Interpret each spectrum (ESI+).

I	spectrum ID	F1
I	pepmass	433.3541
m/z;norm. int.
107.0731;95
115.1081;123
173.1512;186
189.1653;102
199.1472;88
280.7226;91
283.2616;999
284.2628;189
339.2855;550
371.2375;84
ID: [M+H]+ of C24H48O6; a weak lead is 2-[2-[2-(2-hydroxyethoxy)ethoxy]ethoxy]ethyl hexadecanoate, CCCCCCCCCCCCCCCC(=O)OCCOCCOCCOCCO or something close to it. Likely class: Fatty Acyls. This scan alone may not settle the call. RT 7.7 min.
Ranked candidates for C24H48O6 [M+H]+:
- 2-[2-[2-(2-hydroxyethoxy)ethoxy]ethoxy]ethyl hexadecanoate, CCCCCCCCCCCCCCCC(=O)OCCOCCOCCOCCO: 0.68
- other: 0.32
Peak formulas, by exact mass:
- 339.2855 = C21H39O3+ (loss of C3H10O3)
- 283.2616 = C18H35O2+ (loss of C6H14O4)
- 199.1472 = C15H19+
- 173.1512 = C10H21O2+

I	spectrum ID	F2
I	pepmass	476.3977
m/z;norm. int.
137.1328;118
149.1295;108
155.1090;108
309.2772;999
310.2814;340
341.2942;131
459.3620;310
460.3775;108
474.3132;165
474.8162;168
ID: C26H54NO6+; most likely C26H50O6 as [M+NH4]+. No structure assigned. Some main peaks are unassigned, so the spectrum may be mixed. RT 7.8 min.

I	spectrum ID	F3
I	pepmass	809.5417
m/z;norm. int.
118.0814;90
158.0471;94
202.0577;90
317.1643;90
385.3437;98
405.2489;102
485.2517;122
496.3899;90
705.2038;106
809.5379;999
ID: Ion formula probably C40H82KO13+. This ion alone may not settle the call. RT 7.9 min.
Peak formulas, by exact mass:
- 809.5379 = C40H82KO13+ (precursor)
- 485.2517 = C21H41O12+
- 385.3437 = C27H45O+
- 317.1643 = C21H26K+

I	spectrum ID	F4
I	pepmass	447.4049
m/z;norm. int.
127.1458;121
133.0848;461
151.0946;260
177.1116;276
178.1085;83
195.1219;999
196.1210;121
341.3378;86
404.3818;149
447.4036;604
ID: C26H55O5+; most likely C26H54O5 as [M+H]+. No structure assigned. RT 8.6 min.
Ranked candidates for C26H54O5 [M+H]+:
- 2-[2-[2-(2-octadecoxyethoxy)ethoxy]ethoxy]ethanol, CCCCCCCCCCCCCCCCCCOCCOCCOCCOCCO: 0.38
- other: 0.62
Peak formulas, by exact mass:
- 447.4036 = C26H55O5+ (precursor)
- 341.3378 = C22H45O2+ (loss of C4H10O3)
- 195.1219 = C8H19O5+
- 151.0946 = C6H15O4+
- 127.1458 = C9H19+

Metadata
Organism: Homo sapiens
Mass spectrometer: maXis
Preparation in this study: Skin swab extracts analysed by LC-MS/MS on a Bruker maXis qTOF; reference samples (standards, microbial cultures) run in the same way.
Run details: material: skin swab
Title: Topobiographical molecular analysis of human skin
